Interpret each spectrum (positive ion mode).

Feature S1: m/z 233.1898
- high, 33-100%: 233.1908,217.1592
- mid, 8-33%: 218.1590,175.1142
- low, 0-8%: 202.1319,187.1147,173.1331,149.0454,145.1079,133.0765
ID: Fragments: 217.1592 C15H21O+, 173.1331 C13H17+. Likely formula C16H24O ([M+H]+, ion C16H25O+). Confidence 0.78. Eluted at 397 s.
Ranked candidates for C16H24O [M+H]+: 1-(2,6,6-Trimethyl-2-cyclohexen-1-yl)-1,6-heptadien-3-one, C=CCCC(=O)C=CC1C(C)=CCCC1(C)C 0.31; C=CCC(C=C1C(C)=CCCC1(C)C)C(C)=O 0.09; C=C(C)C1OC2CCCCC2C2=CCCCC21 0.08; none of these 0.52

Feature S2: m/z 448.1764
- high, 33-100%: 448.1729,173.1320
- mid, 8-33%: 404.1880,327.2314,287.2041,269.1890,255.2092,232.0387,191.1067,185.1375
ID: Neutral losses: CO2 to 404.1880. Eluted at 399 s.

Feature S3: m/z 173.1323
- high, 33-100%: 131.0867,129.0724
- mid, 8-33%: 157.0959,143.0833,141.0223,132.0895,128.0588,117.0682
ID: Composition C13H17+; not identified further. A better scan would help confirm this. Eluted at 399 s.

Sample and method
Species: Trachymyrmex septentrionalis fungus garden (with Leucoagaricus fungus)
MS platform: maXis
Material: fungus garden
Method: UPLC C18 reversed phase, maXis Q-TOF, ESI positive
Latitude and longitude as deposited: 33.08 N, 81.77 W
Setting: Georgia (colony collection site)
Health: healthy
Extract: dichloromethane-methanol 2:1
Data set: Fungus-growing T. septentrionalis Gardens Extracts LC-MS/MS
Tags: Trachymyrmex septentrionalis
MassIVE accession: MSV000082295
